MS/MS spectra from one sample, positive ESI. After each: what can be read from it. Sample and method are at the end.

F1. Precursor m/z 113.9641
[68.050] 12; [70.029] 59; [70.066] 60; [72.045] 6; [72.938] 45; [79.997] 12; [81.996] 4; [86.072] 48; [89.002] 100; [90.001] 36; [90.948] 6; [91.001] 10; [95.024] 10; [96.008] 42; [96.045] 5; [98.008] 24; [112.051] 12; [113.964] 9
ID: Unassigned. Retention time: 5.9 min.

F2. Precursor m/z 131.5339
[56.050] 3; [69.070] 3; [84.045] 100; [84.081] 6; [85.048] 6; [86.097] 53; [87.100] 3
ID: No confident match or formula. Retention time: 5.9 min.

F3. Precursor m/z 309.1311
[55.055] 6 [C4H7+]; [57.070] 9 [C4H9+]; [67.055] 14 [C5H7+]; [69.070] 8 [C5H9+]; [71.086] 7 [C5H11+]; [76.022] 5; [81.070] 15 [C6H9+]; [83.086] 5 [C6H11+]; [84.045] 5 [C4H6NO+]; [84.960] 10; [90.977] 5; [93.070] 5 [C7H9+]; [95.086] 13 [C7H11+]; [109.102] 7 [C8H13+]; [121.028] 8 [C7H5O2+]; [167.034] 6 [C8H7O4+]; [274.091] 11; [309.130] 100 [C11H21N2O8+ (precursor)]
ID: Ion formula probably C11H21N2O8+. The call may need more than this one scan. Retention time: 5.9 min.
Structure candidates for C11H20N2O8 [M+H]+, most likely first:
- NC(=O)CCC(NC1OC(CO)C(O)C(O)C1O)C(=O)O: 0.14
- NC(=O)CCC(NC1(CO)OC(CO)C(O)C1O)C(=O)O: 0.04
- something else: 0.82

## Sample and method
Instrument: Q Exactive Plus
Run type: pooled QC
Method: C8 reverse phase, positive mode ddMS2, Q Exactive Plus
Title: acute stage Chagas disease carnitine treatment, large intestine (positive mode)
